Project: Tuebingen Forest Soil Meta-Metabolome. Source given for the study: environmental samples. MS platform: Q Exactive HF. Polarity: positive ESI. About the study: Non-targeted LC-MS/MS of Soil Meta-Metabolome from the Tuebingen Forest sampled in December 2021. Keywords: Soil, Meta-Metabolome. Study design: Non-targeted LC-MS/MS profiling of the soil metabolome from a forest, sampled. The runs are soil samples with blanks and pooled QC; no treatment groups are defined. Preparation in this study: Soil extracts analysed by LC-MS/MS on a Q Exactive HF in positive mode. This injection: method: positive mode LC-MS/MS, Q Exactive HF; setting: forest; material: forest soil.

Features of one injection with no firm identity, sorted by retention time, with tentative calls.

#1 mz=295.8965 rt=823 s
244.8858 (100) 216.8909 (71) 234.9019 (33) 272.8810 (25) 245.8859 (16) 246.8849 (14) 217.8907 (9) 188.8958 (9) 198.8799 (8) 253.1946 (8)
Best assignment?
Likely inorganic or metal-containing ion. Estimated probability 0.80.

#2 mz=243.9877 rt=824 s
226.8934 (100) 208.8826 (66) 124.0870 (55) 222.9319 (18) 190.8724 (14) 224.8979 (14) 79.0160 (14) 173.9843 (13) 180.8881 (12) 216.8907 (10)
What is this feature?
Likely inorganic or metal-containing ion. Estimated probability 0.80.

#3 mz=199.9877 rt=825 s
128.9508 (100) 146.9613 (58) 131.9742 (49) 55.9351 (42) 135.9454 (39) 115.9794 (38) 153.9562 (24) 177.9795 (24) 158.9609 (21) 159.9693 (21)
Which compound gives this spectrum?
Likely inorganic or metal-containing ion. Estimated probability 0.80.

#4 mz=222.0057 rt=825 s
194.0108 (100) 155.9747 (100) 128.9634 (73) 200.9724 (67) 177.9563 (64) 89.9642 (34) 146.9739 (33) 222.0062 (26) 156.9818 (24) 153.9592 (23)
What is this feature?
Likely inorganic or metal-containing ion. Estimated probability 0.80.

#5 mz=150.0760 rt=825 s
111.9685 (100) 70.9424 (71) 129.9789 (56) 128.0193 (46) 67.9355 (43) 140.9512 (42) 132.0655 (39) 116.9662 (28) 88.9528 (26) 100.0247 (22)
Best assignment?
Likely formula C5H11NO4 ([M+H]+, ion C5H12NO4+). Much of the strong signal is not assigned to this ion.

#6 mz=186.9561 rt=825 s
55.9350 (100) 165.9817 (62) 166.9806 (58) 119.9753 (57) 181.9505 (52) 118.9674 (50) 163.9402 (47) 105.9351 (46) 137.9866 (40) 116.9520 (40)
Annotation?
Likely inorganic or metal-containing ion. Estimated probability 0.80.

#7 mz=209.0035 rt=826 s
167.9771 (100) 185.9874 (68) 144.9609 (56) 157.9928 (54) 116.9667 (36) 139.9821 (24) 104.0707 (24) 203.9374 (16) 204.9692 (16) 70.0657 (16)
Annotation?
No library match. Formula: undetermined.

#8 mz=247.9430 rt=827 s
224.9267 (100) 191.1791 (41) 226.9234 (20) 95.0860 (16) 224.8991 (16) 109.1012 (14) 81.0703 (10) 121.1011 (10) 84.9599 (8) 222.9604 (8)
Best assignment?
Likely inorganic or metal-containing ion. A better scan would help confirm this. Estimated probability 0.78.

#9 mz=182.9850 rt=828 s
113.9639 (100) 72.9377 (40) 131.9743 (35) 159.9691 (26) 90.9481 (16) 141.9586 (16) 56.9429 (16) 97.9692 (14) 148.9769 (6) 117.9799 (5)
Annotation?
Likely inorganic or metal-containing ion. Estimated probability 0.80.

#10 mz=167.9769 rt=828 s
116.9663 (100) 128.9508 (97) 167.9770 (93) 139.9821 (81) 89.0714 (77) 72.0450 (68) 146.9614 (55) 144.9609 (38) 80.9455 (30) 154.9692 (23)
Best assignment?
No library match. Formula: undetermined. Precursor loses CO to 139.9821.

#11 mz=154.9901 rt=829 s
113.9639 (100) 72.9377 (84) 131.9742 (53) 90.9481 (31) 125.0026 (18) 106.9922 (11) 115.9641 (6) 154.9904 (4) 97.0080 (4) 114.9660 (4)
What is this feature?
Likely inorganic or metal-containing ion. Estimated probability 0.80.

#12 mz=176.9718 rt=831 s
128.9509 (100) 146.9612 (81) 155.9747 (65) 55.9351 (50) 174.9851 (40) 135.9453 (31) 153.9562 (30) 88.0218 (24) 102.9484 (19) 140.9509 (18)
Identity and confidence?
Likely inorganic or metal-containing ion. Estimated probability 0.65.

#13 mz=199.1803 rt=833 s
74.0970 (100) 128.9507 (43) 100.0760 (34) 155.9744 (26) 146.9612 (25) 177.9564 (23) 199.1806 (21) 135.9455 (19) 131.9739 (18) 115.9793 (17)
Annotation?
Likely formula C11H22N2O ([M+H]+, ion C11H23N2O+). Much of the strong signal is not assigned to this ion.

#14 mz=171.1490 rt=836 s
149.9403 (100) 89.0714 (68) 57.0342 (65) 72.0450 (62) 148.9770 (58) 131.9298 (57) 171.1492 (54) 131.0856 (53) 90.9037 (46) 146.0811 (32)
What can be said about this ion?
Likely formula C9H18N2O ([M+H]+, ion C9H19N2O+). Much of the strong signal is not assigned to this ion.

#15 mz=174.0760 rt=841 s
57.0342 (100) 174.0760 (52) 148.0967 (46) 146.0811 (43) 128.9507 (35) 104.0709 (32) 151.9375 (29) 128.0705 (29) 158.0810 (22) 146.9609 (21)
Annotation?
Best ion formula, uncertain: C7H12NO4+. Estimated probability 0.76.
Peak assignments: 174.0760 = precursor; 146.0811 = C6H12NO3+ (CO lost); 128.0705 = C6H10NO2+ (CH2O2 lost); 104.0709 = C4H10NO2+ (C3H2O2 lost); 57.0342 = C3H5O+

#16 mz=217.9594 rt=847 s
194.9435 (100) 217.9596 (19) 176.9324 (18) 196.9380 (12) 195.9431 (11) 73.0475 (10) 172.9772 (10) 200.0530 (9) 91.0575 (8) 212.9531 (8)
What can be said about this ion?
Likely inorganic or metal-containing ion. A better scan would help confirm this. Estimated probability 0.78.

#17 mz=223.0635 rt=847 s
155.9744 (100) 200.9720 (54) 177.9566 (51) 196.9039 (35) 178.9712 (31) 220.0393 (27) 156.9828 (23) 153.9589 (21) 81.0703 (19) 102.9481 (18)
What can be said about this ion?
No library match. Formula: undetermined. Fragments with one fitting formula: 81.0703 C6H9+.

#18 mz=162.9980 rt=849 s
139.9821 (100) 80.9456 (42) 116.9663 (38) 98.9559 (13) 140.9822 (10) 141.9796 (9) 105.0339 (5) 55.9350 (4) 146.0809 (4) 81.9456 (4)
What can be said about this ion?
Likely inorganic or metal-containing ion. Estimated probability 0.80.

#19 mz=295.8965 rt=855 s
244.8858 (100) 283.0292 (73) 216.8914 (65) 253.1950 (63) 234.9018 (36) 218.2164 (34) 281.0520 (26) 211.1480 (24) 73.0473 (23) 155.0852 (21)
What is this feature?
Likely inorganic or metal-containing ion. A better scan would help confirm this. Estimated probability 0.78.

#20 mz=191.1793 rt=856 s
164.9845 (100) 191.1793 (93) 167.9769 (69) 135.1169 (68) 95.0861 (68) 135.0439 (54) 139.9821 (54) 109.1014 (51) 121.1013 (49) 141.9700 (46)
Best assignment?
Best ion formula, uncertain: C14H23+. A better scan would help confirm this. Much of the strong signal is not assigned to this ion.

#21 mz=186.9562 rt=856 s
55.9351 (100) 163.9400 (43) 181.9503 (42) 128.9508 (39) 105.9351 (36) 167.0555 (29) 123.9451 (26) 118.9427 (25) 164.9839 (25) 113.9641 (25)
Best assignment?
Likely inorganic or metal-containing ion. Estimated probability 0.80.

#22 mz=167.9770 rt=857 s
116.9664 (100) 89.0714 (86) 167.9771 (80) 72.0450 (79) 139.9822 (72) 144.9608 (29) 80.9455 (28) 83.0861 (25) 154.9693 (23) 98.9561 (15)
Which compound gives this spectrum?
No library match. Formula: undetermined. Precursor loses CO to 139.9822.

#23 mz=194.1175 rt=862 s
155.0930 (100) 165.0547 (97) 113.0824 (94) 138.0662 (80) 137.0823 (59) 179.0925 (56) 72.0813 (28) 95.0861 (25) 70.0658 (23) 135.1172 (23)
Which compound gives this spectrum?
Ion formula C11H16NO2+; adduct and structure open. A better scan would help confirm this.

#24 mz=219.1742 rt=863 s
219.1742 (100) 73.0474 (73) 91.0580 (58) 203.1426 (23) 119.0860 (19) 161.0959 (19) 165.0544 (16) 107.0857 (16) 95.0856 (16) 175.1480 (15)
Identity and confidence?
Ion formula C15H23O+; adduct and structure open. Estimated probability 1.00.
Peak assignments: 219.1742 = precursor; 203.1426 = C14H19O+ (CH4 lost); 175.1480 = C13H19+ (C2H4O lost); 161.0959 = C11H13O+ (C4H10 lost); 119.0860 = C9H11+; 107.0857 = C8H11+; 95.0856 = C7H11+

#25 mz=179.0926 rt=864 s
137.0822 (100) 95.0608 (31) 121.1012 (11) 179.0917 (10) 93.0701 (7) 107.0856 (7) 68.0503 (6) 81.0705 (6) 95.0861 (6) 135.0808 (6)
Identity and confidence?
Likely formula C8H10N4O ([M+H]+, ion C8H11N4O+). Estimated probability 0.85.
Peak assignments: 179.0917 = precursor; 137.0822 = C6H9N4+ (C2H2O lost); 95.0608 = C5H7N2+ (C3H4N2O lost); 81.0705 = C6H9+ (C2H2N4O lost); 68.0503 = C4H6N+

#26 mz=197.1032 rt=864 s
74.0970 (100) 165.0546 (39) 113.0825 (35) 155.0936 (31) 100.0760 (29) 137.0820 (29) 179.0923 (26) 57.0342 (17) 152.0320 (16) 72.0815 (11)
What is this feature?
Likely formula C8H12N4O2 ([M+H]+, ion C8H13N4O2+). Estimated probability 0.81.
Peak assignments: 179.0923 = C8H11N4O+ (H2O lost); 155.0936 = C6H11N4O+ (C2H2O lost); 137.0820 = C6H9N4+ (C2H4O2 lost); 113.0825 = C4H9N4+ (C4H4O2 lost); 100.0760 = C5H10NO+ (C3H3N3O lost); 72.0815 = C4H10N+; 57.0342 = C3H5O+

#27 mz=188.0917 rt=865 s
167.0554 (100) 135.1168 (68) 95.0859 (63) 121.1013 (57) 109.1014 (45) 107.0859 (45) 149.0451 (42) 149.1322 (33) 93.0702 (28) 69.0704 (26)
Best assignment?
Best ion formula, uncertain: C8H14NO4+. A better scan would help confirm this. Much of the strong signal is not assigned to this ion.

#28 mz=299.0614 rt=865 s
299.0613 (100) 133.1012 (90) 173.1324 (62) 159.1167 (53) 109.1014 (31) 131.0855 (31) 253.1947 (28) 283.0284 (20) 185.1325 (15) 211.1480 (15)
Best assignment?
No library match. Formula: undetermined.

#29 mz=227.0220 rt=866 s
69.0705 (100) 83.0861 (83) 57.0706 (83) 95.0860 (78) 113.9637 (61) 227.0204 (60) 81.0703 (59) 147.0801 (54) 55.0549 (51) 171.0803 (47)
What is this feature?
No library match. Formula: undetermined.

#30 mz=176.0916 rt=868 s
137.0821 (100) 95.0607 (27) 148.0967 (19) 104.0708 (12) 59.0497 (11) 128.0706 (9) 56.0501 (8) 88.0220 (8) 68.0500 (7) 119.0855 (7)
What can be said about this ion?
Ion formula C7H14NO4+; adduct and structure open. This ion alone may not settle the call.

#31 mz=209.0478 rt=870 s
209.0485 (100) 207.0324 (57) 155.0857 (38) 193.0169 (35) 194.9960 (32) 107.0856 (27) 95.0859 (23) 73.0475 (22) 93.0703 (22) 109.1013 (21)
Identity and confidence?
Likely siloxane background ion. A better scan would help confirm this. Estimated probability 0.93.

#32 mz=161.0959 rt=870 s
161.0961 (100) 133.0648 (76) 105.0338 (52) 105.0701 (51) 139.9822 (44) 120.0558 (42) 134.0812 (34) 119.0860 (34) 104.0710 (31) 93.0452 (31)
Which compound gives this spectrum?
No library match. Formula: undetermined. Precursor loses C2H4 to 133.0648, C2H2O to 119.0860, C4H8 to 105.0338. Fragments with one fitting formula: 120.0558 C6H6N3+, 119.0860 C9H11+, 105.0701 C8H9+, 93.0452 C5H5N2+.

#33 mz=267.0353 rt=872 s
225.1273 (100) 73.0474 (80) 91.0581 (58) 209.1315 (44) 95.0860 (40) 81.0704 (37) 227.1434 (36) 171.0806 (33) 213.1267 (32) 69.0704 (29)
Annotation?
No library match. Formula: undetermined.

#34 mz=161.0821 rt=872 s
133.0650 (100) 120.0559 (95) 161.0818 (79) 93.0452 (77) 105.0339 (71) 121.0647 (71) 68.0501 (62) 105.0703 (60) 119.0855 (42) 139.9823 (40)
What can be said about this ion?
Best ion formula, uncertain: C8H9N4+.
